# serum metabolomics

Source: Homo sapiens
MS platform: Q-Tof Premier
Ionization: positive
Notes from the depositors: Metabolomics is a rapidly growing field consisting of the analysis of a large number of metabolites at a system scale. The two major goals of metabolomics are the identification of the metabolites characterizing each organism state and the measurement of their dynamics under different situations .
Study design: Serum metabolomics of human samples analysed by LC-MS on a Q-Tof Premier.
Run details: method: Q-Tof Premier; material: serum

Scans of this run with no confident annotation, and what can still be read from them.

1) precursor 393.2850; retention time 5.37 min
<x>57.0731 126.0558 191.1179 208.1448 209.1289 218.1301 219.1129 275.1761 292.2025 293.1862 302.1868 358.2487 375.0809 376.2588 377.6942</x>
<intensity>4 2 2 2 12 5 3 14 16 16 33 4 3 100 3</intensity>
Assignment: [M+NH4]+ of C21H33N3O3; best candidate, uncertain: CC(C)(C)C(=O)Nc1cc(NC(=O)C(C)(C)C)cc(NC(=O)C(C)(C)C)c1. Confidence 0.64.
Peak assignments: 376.2588 C21H34N3O3+ (loss of NH3); 358.2487 C21H32N3O2+ (loss of H2O + NH3); 293.1862 C16H25N2O3+; 292.2025 C16H26N3O2+; 275.1761 C16H23N2O2+; 218.1301 C12H16N3O+; 209.1289 C11H17N2O2+
Candidates for C21H33N3O3 [M+NH4]+, with the chance of each: CC(C)(C)C(=O)Nc1cc(NC(=O)C(C)(C)C)cc(NC(=O)C(C)(C)C)c1 64%; N-[3,5-bis(2-methylbutanoylamino)phenyl]-2-methylbutanamide, CCC(C)C(=O)Nc1cc(NC(=O)C(C)CC)cc(NC(=O)C(C)CC)c1 5%; not listed 31%

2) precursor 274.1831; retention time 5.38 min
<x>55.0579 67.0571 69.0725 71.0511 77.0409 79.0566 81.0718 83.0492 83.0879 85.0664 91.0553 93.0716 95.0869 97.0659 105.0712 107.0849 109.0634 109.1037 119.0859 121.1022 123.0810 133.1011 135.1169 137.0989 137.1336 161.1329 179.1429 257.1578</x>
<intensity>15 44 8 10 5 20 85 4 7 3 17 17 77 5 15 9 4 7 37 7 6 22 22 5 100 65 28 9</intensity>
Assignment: Ion formula probably C14H28NO2S+. Confidence 0.71.
Peak assignments: 257.1578 C14H25O2S+ (loss of NH3); 179.1429 C12H19O+ (loss of C2H9NOS); 161.1329 C12H17+; 137.1336 C10H17+; 135.1169 C10H15+; 133.1011 C10H13+; 123.0810 C8H11O+; 121.1022 C9H13+; 119.0859 C9H11+; 107.0849 C8H11+; 105.0712 C8H9+; 97.0659 C6H9O+; 95.0869 C7H11+; 93.0716 C7H9+; 91.0553 C7H7+; 77.0409 C3H9S+

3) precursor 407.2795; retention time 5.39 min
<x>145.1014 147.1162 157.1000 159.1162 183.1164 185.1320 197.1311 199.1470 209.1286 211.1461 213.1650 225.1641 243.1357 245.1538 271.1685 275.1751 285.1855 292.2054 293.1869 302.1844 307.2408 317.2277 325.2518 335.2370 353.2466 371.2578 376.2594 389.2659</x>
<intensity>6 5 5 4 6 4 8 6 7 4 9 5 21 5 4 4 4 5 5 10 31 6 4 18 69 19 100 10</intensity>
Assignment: Likely 3-alpha-7-beta-12-keto, CC(CCC(=O)O)C1CCC2C3C(O)CC4CC(O)CCC4(C)C3CC(=O)C12C (C24H38O5, [M+H]+). Confidence 0.71.
Peak assignments: 371.2578 C24H35O3+ (loss of 2 H2O); 353.2466 C24H33O2+ (loss of 3 H2O); 335.2370 C24H31O+ (loss of H8O4); 325.2518 C23H33O+ (loss of CH6O4); 317.2277 C24H29+ (loss of H10O5); 307.2408 C23H31+; 245.1538 C16H21O2+; 213.1650 C16H21+; 185.1320 C14H17+; 183.1164 C14H15+; 147.1162 C11H15+; 145.1014 C11H13+
Candidates for C24H38O5 [M+H]+, with the chance of each: 3-alpha-7-beta-12-keto, CC(CCC(=O)O)C1CCC2C3C(O)CC4CC(O)CCC4(C)C3CC(=O)C12C 71%; not listed 29%

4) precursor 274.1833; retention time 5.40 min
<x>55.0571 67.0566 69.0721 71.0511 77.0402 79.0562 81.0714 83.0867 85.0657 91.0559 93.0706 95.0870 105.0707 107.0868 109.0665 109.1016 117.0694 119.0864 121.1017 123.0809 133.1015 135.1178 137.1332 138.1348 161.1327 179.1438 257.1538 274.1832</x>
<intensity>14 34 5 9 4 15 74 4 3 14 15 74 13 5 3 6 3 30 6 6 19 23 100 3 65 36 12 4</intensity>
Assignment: Ion formula probably C14H28NO2S+. Confidence 0.71.
Peak assignments: 274.1832 C14H28NO2S+ (precursor); 179.1438 C12H19O+ (loss of C2H9NOS); 161.1327 C12H17+; 137.1332 C10H17+; 135.1178 C10H15+; 133.1015 C10H13+; 123.0809 C8H11O+; 121.1017 C9H13+; 119.0864 C9H11+; 109.1016 C8H13+; 107.0868 C8H11+; 105.0707 C8H9+; 95.0870 C7H11+; 93.0706 C7H9+; 91.0559 C7H7+; 81.0714 C6H9+; 77.0402 C6H5+

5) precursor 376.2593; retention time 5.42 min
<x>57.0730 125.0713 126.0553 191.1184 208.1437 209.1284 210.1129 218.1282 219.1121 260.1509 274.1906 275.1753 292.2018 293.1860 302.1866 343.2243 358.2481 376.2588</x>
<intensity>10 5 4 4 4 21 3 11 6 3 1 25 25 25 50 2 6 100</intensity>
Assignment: [M+H]+ of C21H33N3O3; best candidate, uncertain: CC(C)(C)C(=O)Nc1cc(NC(=O)C(C)(C)C)cc(NC(=O)C(C)(C)C)c1. Confidence 0.69.
Peak assignments: 376.2588 C21H34N3O3+ (precursor); 358.2481 C21H32N3O2+ (loss of H2O); 302.1866 C17H24N3O2+ (loss of C4H10O); 293.1860 C16H25N2O3+ (loss of C5H9N); 292.2018 C16H26N3O2+ (loss of C5H8O); 275.1753 C16H23N2O2+; 219.1121 C12H15N2O2+; 218.1282 C12H16N3O+; 210.1129 C11H16NO3+; 209.1284 C11H17N2O2+; 208.1437 C11H18N3O+; 191.1184 C11H15N2O+; 126.0553 C6H8NO2+; 125.0713 C6H9N2O+
Candidates for C21H33N3O3 [M+H]+, with the chance of each: CC(C)(C)C(=O)Nc1cc(NC(=O)C(C)(C)C)cc(NC(=O)C(C)(C)C)c1 69%; not listed 31%

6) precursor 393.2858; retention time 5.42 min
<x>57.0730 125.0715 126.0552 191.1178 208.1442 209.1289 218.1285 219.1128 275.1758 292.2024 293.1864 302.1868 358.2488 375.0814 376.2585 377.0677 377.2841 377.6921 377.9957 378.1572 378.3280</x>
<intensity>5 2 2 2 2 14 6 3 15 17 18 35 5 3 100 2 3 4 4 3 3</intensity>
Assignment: [M+NH4]+ of C21H33N3O3; best candidate, uncertain: CC(C)(C)C(=O)Nc1cc(NC(=O)C(C)(C)C)cc(NC(=O)C(C)(C)C)c1. Class: Benzene and substituted derivatives. Confidence 0.63.
Peak assignments: 376.2585 C21H34N3O3+ (loss of NH3); 358.2488 C21H32N3O2+ (loss of H2O + NH3); 293.1864 C16H25N2O3+; 292.2024 C16H26N3O2+; 275.1758 C16H23N2O2+; 218.1285 C12H16N3O+; 209.1289 C11H17N2O2+
Candidates for C21H33N3O3 [M+NH4]+, with the chance of each: CC(C)(C)C(=O)Nc1cc(NC(=O)C(C)(C)C)cc(NC(=O)C(C)(C)C)c1 63%; N-[3,5-bis(2-methylbutanoylamino)phenyl]-2-methylbutanamide, CCC(C)C(=O)Nc1cc(NC(=O)C(C)CC)cc(NC(=O)C(C)CC)c1 5%; not listed 32%

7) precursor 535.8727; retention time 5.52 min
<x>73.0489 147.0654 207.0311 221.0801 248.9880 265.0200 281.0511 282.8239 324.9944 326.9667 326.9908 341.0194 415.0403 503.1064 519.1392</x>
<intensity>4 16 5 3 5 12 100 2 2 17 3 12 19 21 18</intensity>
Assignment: Reads as siloxane background ion. Confidence 0.95.

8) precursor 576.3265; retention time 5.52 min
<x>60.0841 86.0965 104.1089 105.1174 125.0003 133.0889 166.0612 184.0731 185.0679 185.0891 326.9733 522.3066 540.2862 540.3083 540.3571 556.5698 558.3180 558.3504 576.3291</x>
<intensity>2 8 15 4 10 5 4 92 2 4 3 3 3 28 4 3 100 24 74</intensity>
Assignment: Ion C28H51NO9P+, likely [M+H]+ of C28H50NO9P; structure open. Confidence 0.91.
Peak assignments: 576.3291 C28H51NO9P+ (precursor); 558.3180 C28H49NO8P+ (loss of H2O); 540.3083 C28H47NO7P+ (loss of 2 H2O); 184.0731 C5H15NO4P+; 125.0003 C2H6O4P+; 104.1089 C5H14NO+; 86.0965 C5H12N+

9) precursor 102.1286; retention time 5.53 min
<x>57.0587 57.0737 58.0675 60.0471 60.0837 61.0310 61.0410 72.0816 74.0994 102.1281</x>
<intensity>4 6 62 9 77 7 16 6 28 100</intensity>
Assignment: Composition C6H16N+; not identified further. Some main peaks are unassigned, so the spectrum may be mixed.

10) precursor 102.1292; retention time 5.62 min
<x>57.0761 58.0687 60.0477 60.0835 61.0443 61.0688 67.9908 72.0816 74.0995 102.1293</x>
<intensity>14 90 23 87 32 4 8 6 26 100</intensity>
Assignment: Precursor loses C2H4 to 74.0995, C3H6 to 60.0835. Small ions: 72.0816 C4H10N+. No formula scored well. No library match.

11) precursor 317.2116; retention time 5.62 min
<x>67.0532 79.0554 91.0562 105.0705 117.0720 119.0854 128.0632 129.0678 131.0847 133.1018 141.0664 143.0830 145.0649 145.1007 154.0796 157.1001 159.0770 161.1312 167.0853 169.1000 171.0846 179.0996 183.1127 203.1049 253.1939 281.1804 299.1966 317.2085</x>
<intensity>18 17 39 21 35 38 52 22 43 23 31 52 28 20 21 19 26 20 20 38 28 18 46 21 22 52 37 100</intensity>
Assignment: Small ions: 133.1018 C10H13+, 105.0705 C8H9+, 79.0554 C6H7+. No formula scored well. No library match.

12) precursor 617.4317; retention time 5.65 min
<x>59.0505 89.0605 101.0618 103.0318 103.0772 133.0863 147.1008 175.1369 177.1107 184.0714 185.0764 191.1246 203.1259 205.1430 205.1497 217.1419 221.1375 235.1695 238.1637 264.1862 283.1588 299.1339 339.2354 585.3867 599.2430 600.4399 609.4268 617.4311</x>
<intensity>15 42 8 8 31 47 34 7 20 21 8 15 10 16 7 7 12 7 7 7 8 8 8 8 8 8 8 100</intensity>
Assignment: Small ions: 103.0772 C5H11O2+, 89.0605 C4H9O2+, 59.0505 C3H7O+. No formula scored well. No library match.

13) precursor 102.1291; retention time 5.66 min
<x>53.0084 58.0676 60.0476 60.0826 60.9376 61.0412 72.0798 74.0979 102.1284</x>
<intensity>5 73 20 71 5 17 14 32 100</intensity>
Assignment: Precursor loses C2H4 to 74.0979, C3H6 to 60.0826. Small ions: 74.0979 C4H12N+. No formula scored well. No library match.

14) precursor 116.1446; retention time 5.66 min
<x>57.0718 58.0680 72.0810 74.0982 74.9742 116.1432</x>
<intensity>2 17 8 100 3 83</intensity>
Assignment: Ion formula probably C7H18N+. Some main peaks are unassigned, so the spectrum may be mixed.

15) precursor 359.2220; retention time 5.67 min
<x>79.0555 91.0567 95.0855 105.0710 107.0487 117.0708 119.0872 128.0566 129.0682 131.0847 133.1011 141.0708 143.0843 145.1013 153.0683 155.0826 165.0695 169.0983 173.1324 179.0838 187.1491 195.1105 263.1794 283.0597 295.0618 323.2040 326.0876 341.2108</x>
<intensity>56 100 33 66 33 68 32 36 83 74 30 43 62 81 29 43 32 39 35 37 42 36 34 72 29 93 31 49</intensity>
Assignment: Precursor loses 2 H2O to 323.2040. Small ions: 141.0708 C11H9+, 119.0872 C9H11+, 117.0708 C9H9+, 105.0710 C8H9+, 79.0555 C6H7+. Candidate ion formulas, none certain: C17H36NaO4S+ 0.08. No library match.

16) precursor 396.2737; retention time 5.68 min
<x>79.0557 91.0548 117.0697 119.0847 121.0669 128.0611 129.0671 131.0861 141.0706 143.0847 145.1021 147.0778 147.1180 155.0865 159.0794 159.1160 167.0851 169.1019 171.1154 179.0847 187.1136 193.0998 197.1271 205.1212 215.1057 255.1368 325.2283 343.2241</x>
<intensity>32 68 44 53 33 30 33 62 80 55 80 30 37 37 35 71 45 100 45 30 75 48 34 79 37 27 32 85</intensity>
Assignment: Ion formula probably C22H38NO5+. Confidence 0.86.
Peak assignments: 215.1057 C14H15O2+; 187.1136 C13H15O+; 179.0847 C14H11+; 169.1019 C13H13+; 167.0851 C13H11+; 155.0865 C12H11+; 147.1180 C11H15+; 145.1021 C11H13+; 141.0706 C11H9+; 131.0861 C10H11+; 119.0847 C9H11+; 117.0697 C9H9+; 91.0548 C7H7+; 79.0557 C6H7+

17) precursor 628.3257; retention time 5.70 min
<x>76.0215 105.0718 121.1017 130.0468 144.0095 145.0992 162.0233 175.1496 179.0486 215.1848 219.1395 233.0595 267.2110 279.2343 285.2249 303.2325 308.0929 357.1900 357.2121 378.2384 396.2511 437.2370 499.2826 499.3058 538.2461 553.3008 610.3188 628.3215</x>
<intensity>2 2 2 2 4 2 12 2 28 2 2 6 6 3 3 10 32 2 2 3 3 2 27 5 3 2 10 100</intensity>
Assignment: Precursor loses H2O to 610.3188, C5H7NO3 to 499.2826. Candidate ion formulas, none certain: C31H51NO10P+ 0.69; C30H50N3O9S+ 0.24. Assuming C31H51NO10P+: assigned ions: 610.3188 C31H49NO9P+, 499.2826 C26H44O7P+, 396.2511 C18H39NO6P+, 357.1900 C18H29O7+, 303.2325 C20H31O2+, 285.2249 C20H29O+, 279.2343 C18H31O2+, 219.1395 C14H19O2+, 175.1496 C13H19+, 121.1017 C9H13+. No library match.

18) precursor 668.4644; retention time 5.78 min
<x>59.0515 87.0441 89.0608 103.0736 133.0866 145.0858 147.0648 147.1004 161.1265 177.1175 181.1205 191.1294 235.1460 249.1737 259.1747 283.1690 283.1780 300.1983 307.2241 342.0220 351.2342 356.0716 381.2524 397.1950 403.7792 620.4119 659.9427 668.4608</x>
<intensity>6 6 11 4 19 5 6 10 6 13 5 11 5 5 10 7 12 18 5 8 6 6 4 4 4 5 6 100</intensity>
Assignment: Small ions: 89.0608 C4H9O2+, 87.0441 C4H7O2+. No formula scored well. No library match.

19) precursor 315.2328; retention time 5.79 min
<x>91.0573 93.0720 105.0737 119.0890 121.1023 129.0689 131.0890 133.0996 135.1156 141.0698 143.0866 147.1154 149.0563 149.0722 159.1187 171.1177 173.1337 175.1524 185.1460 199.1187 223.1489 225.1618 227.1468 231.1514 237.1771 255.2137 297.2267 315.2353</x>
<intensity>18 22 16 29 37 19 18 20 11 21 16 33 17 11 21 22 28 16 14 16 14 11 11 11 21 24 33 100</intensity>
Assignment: Ion formula probably C21H31O2+.
